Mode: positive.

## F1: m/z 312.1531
{126.0526, 71}[C4H9NNaO2+ (loss of C8H14N2O3)]  {147.0526, 39}[C6H8N2NaO+ (loss of C6H15NO4)]  {191.0789, 64}[C8H12N2NaO2+ (loss of C4H11NO3)]  {193.0948, 84}[C8H14N2NaO2+ (loss of C4H9NO3)]  {194.0790, 49}[C8H13NNaO3+ (loss of C4H10N2O2)]  {209.0894, 150}[C8H14N2NaO3+ (loss of C4H9NO2)]  {211.1057, 68}[C8H16N2NaO3+ (loss of C4H7NO2)]  {276.1318, 113}  {294.1422, 333}[C12H21N3NaO4+ (loss of H2O)]  {312.1527, 999}[C12H23N3NaO5+ precursor]
What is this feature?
Tentative composition C12H23N3NaO5+. Estimated probability 0.59. Observed at 0.9 min.

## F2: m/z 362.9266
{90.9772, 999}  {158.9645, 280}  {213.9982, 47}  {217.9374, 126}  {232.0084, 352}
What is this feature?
Reads as inorganic or metal-containing ion. Estimated probability 0.80. Observed at 0.9 min.

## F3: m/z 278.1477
{70.0656, 68}[C4H8N+]  {96.0058, 43}[C2H3NNaO2+ (loss of C10H18N2O)]  {146.0213, 72}[C6H5NNaO2+ (loss of C6H16N2O)]  {205.1313, 999}[C10H18N2NaO+ (loss of C2H3NO2)]  {216.9122, 147}  {254.9110, 62}  {260.1366, 124}[C12H19N3NaO2+ (loss of H2O)]  {272.9214, 59}  {278.1488, 137}[C12H21N3NaO3+ precursor]
Annotation?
Tentative composition C12H21N3NaO3+. Estimated probability 0.74. Observed at 0.9 min.

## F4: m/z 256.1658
{70.0658, 240}[C4H8N+ (loss of C8H14N2O3)]  {72.0815, 175}[C4H10N+ (loss of C8H12N2O3)]  {84.0811, 112}[C5H10N+ (loss of C7H12N2O3)]  {86.0972, 121}[C5H12N+ (loss of C7H10N2O3)]  {110.0713, 109}[C5H8N3+ (loss of C7H14O3)]  {114.0916, 370}[C6H12NO+ (loss of C6H10N2O2)]  {124.0395, 999}[C6H6NO2+ (loss of C6H16N2O)]  {134.0964, 101}[C9H12N+ (loss of C3H10N2O3)]  {193.1336, 573}[C11H17N2O+ (loss of CH5NO2)]  {238.1552, 490}[C12H20N3O2+ (loss of H2O)]
What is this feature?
Tentative composition C12H22N3O3+. Estimated probability 0.80. Observed at 0.9 min.

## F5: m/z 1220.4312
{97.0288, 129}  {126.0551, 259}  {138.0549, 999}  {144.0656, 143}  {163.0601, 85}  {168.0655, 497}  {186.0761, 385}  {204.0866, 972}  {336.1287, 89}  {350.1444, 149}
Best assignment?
Small ions: 168.0655 C8H10NO3+, 144.0656 C6H10NO3+, 138.0549 C7H8NO2+, 126.0551 C6H8NO2+, 97.0288 C5H5O2+. No formula scored well. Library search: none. Observed at 1.0 min.

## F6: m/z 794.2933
{73.0290, 67}[C3H5O2+]  {96.0446, 50}[C5H6NO+]  {97.0286, 69}[C5H5O2+]  {115.0393, 50}[C5H7O3+]  {126.0551, 146}[C6H8NO2+]  {138.0550, 999}[C7H8NO2+]  {144.0654, 94}[C6H10NO3+]  {168.0655, 423}[C8H10NO3+]  {186.0761, 240}[C8H12NO4+]  {204.0867, 478}[C8H14NO5+]
Identity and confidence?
Tentative composition C30H52NO23+. Estimated probability 0.81. Observed at 1.0 min.

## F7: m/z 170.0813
{134.0601, 266}[C8H8NO+ (loss of 2 H2O)]  {146.9742, 48}  {146.9937, 95}  {152.0706, 999}[C8H10NO2+ (loss of H2O)]  {164.9846, 116}  {170.0810, 160}[C8H12NO3+ precursor]
What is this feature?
[M+H]+ of C8H11NO3; probably pyridoxine, Cc1ncc(CO)c(CO)c1O or a near isomer. Class: Pyridines and derivatives. Estimated probability 0.81. Observed at 1.0 min.
Candidates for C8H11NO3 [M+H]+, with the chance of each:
- pyridoxine, Cc1ncc(CO)c(CO)c1O: 43%
- something else: 57%

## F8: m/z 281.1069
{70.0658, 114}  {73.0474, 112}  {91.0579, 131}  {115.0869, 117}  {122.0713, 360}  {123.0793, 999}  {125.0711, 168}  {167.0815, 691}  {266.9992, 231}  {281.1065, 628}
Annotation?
Small ions: 167.0815 C8H11N2O2+, 125.0711 C6H9N2O+, 122.0713 C6H8N3+, 115.0869 C5H11N2O+. Candidate ion formulas, none certain: C12H17N4O2S+, score 0.49. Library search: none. Observed at 1.0 min.

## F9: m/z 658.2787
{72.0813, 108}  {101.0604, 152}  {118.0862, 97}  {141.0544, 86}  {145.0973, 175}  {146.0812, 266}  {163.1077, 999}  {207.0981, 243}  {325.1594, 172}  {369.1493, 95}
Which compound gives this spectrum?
Candidate ion formulas, none certain: C34H37FN7O6+, score 0.52; C31H38F2N7O7+, score 0.48. Top candidate: [M+H]+ of C34H36FN7O6. Under C34H37FN7O6+: peaks explained: 369.1493 C25H21O3+, 325.1594 C24H21O+, 207.0981 C7H15N2O5+, 163.1077 C6H15N2O3+, 146.0812 C6H12NO3+, 145.0973 C6H13N2O2+, 141.0544 C7H9O3+, 118.0862 C5H12NO2+, 101.0604 C5H9O2+, 72.0813 C4H10N+. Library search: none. Observed at 1.0 min.

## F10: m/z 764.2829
{97.0286, 49}[C5H5O2+]  {126.0552, 121}[C6H8NO2+]  {138.0551, 999}[C7H8NO2+]  {144.0655, 104}[C6H10NO3+]  {168.0653, 567}[C8H10NO3+]  {186.0754, 178}  {204.0865, 400}[C8H14NO5+]  {303.3193, 113}  {336.1283, 114}  {488.3173, 49}
Best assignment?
Tentative composition C29H50NO22+. Estimated probability 0.51. Observed at 1.0 min.

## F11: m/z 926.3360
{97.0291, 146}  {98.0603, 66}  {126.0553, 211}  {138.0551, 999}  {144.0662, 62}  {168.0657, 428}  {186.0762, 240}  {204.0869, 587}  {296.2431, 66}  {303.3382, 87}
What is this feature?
Small ions: 168.0657 C8H10NO3+, 144.0662 C6H10NO3+, 138.0551 C7H8NO2+, 126.0553 C6H8NO2+, 98.0603 C5H8NO+, 97.0291 C5H5O2+. No formula scored well. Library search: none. Observed at 1.0 min.

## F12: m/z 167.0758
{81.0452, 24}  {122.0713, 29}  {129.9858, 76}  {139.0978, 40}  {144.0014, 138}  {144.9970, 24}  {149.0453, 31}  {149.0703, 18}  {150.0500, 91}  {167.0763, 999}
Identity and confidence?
Tentative composition C6H8N5O+. The selected precursor is its M+1 isotope peak. Observed at 1.2 min.

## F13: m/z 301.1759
{70.0658, 214}[C4H8N+]  {88.0762, 999}[C4H10NO+]  {99.0444, 52}[C5H7O2+]  {142.0863, 79}[C7H12NO2+ (loss of C7H13NO3)]  {154.0864, 83}[C8H12NO2+ (loss of C6H13NO3)]  {196.0969, 122}[C10H14NO3+ (loss of C4H11NO2)]  {214.1071, 100}[C10H16NO4+ (loss of C4H9NO)]  {234.1121, 76}[C13H16NO3+ (loss of CH9NO2)]  {252.1228, 118}[C13H18NO4+ (loss of CH7NO)]  {301.1754, 227}[C14H25N2O5+ precursor]
Best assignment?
Tentative composition C14H25N2O5+. Estimated probability 0.78. Observed at 1.2 min.

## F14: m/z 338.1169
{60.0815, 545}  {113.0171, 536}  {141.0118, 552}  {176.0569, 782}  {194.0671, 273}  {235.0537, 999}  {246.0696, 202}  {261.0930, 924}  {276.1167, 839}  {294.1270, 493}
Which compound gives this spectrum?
Neutral losses: CO2 to 294.1270. Candidate ion formulas, none certain: C15H20N3O4S+, score 0.64. Top candidate: [M+H]+ of C15H19N3O4S. Under C15H20N3O4S+: assigned ions: 294.1270 C14H20N3O2S+, 276.1167 C14H18N3OS+, 246.0696 C12H12N3OS+, 235.0537 C11H11N2O2S+, 141.0118 C5H5N2OS+, 113.0171 C4H5N2S+, 60.0815 C3H10N+. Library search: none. Observed at 1.2 min.

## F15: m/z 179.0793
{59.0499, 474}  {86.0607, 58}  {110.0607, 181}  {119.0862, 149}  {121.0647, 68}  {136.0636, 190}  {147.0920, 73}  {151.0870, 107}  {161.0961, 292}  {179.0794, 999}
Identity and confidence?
The ion is C7H12N2NaO2+. Another ion of the same compound would help confirm this. Observed at 1.3 min.

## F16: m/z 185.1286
{69.0705, 45}[C5H9+ (loss of C4H8N2O2)]  {70.0657, 75}[C4H8N+ (loss of C5H9NO2)]  {72.0450, 264}[C3H6NO+ (loss of C6H11NO)]  {72.0814, 207}[C4H10N+ (loss of C5H7NO2)]  {114.0916, 999}[C6H12NO+ (loss of C3H5NO)]  {142.0431, 40}  {185.1286, 222}[C9H17N2O2+ precursor]
What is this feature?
C9H17N2O2+; most likely C9H16N2O2 as [M+H]+. No structure assigned. Estimated probability 0.85. Observed at 1.3 min.
Candidates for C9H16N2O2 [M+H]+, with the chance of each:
- CC(=O)NCCCCNC=CC=O (in silico): 14%
- N-(4-acetamidobutyl)prop-2-enamide, C=CC(=O)NCCCCNC(C)=O (in silico): 3%
- something else: 83%

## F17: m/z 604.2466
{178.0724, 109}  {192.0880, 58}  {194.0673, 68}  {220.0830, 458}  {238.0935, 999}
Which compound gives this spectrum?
No formula scored well. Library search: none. Observed at 1.4 min.

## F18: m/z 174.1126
{57.0342, 646}[C3H5O+ (loss of C5H11NO2)]  {57.0706, 195}[C4H9+ (loss of C4H7NO3)]  {71.0498, 348}[C4H7O+ (loss of C4H9NO2)]  {89.9641, 230}  {128.1070, 547}[C7H14NO+ (loss of CH2O2)]  {129.0911, 638}[C7H13O2+ (loss of CH3NO)]  {132.0809, 406}  {139.0760, 157}[C8H11O2+ (loss of H2O + NH3)]  {156.1019, 999}[C8H14NO2+ (loss of H2O)]  {174.1124, 384}[C8H16NO3+ precursor]
Which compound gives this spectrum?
C8H16NO3+; most likely C8H15NO3 as [M+H]+. No structure assigned. Estimated probability 0.83. Observed at 1.5 min.

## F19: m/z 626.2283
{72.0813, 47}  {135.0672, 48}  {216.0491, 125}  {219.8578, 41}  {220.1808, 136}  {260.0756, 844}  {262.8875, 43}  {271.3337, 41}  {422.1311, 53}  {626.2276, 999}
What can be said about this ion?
Small ions: 135.0672 C6H7N4+, 72.0813 C4H10N+. No formula scored well. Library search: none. Observed at 1.5 min.

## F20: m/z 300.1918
{72.0814, 382}[C4H10N+]  {84.0814, 106}[C5H10N+]  {113.1076, 676}[C6H13N2+ (loss of C8H13NO4)]  {114.0916, 447}[C6H12NO+ (loss of C8H14N2O3)]  {118.0865, 253}[C5H12NO2+ (loss of C9H14N2O2)]  {141.1023, 999}[C7H13N2O+ (loss of C7H13NO3)]  {142.0864, 91}[C7H12NO2+ (loss of C7H14N2O2)]  {160.0965, 99}[C7H14NO3+ (loss of C7H12N2O)]  {183.1128, 101}[C9H15N2O2+ (loss of C5H11NO2)]  {300.1922, 146}[C14H26N3O4+ precursor]
Identity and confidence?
C14H26N3O4+; most likely C14H25N3O4 as [M+H]+. No structure assigned. Estimated probability 0.87. Observed at 1.6 min.

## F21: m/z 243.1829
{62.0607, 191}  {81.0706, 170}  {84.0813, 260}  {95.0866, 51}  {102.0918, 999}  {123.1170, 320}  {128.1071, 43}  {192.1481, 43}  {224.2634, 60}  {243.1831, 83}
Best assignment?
Small ions: 123.1170 C9H15+, 102.0918 C5H12NO+, 84.0813 C5H10N+, 62.0607 C2H8NO+. No formula scored well. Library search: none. Observed at 1.6 min.

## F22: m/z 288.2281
{57.0706, 72}[C4H9+]  {74.0971, 927}[C4H12N+]  {155.1180, 214}[C8H15N2O+ (loss of C6H15NO2)]  {156.1020, 726}[C8H14NO2+ (loss of C6H16N2O)]  {173.1286, 597}[C8H17N2O2+ (loss of C6H13NO)]  {197.1286, 112}  {215.1392, 999}[C10H19N2O3+ (loss of C4H11N)]
What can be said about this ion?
Tentative composition C14H30N3O3+. Another ion of the same compound would help confirm this. Estimated probability 0.72. Observed at 1.6 min.

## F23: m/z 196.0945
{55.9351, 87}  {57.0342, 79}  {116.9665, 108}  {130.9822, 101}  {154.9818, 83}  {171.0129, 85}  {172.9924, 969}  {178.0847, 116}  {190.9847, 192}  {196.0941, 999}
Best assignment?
The ion is C8H15NNaO3+. Another ion of the same compound would help confirm this. Observed at 1.6 min.

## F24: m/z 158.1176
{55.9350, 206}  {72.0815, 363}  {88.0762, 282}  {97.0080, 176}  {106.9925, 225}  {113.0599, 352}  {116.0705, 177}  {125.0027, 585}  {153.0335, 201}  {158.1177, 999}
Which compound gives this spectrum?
Tentative composition C8H16NO2+. Observed at 1.7 min.

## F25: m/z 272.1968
{58.0658, 266}[C3H8N+]  {72.0814, 343}[C4H10N+]  {84.0449, 280}[C4H6NO+ (loss of C9H20N2O2)]  {84.0813, 429}[C5H10N+ (loss of C8H16N2O3)]  {109.0651, 244}[C7H9O+ (loss of C6H17N3O2)]  {113.1076, 999}[C6H13N2+ (loss of C7H13NO3)]  {118.0864, 246}[C5H12NO2+ (loss of C8H14N2O)]  {155.1179, 708}[C8H15N2O+ (loss of C5H11NO2)]  {226.1436, 481}[C12H20NO3+ (loss of CH6N2)]  {272.1965, 392}[C13H26N3O3+ precursor]
Which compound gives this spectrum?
C13H26N3O3+; most likely C13H25N3O3 as [M+H]+. No structure assigned. Estimated probability 0.78. Observed at 1.7 min.

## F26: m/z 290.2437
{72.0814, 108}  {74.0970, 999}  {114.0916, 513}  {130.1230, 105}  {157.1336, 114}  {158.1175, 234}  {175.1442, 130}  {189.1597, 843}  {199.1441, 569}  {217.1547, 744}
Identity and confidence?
Small ions: 158.1175 C8H16NO2+, 157.1336 C8H17N2O+, 130.1230 C7H16NO+, 114.0916 C6H12NO+, 74.0970 C4H12N+, 72.0814 C4H10N+. Candidate ion formulas, none certain: C14H32N3O3+, score 0.45. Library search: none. Observed at 1.7 min.

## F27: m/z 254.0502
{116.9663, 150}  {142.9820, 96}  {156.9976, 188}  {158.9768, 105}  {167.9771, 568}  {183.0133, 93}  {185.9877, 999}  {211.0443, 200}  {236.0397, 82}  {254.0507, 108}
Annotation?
Neutral losses: HNCO to 211.0443, C5H8 to 185.9877. No formula scored well. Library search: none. Observed at 1.8 min.

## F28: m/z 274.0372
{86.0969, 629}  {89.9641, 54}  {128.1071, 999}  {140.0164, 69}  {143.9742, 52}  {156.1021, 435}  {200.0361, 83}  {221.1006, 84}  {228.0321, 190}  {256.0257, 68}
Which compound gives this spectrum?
Neutral losses: CH2O2 to 228.0321. No formula scored well. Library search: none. Observed at 1.8 min.

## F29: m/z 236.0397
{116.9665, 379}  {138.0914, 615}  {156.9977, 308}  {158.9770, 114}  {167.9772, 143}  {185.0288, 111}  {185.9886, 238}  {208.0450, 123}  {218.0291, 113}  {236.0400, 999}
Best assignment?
Neutral losses: H2O to 218.0291, CO to 208.0450, C5H8 to 167.9772. No formula scored well. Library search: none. Observed at 1.8 min.

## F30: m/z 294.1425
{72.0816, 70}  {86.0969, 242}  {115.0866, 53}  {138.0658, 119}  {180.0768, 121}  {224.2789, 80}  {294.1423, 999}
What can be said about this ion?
Small ions: 115.0866 C5H11N2O+, 86.0969 C5H12N+. No formula scored well. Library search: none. Observed at 1.8 min.

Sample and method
Organism or sample type: Nostoc punctiforme PCC 73102
Instrument: Q Exactive HF
Sample: method: C18 reverse phase, positive ESI, Q Exactive HF; extract: solid-phase extraction of supernatant; material: culture supernatant (SPE)
Title: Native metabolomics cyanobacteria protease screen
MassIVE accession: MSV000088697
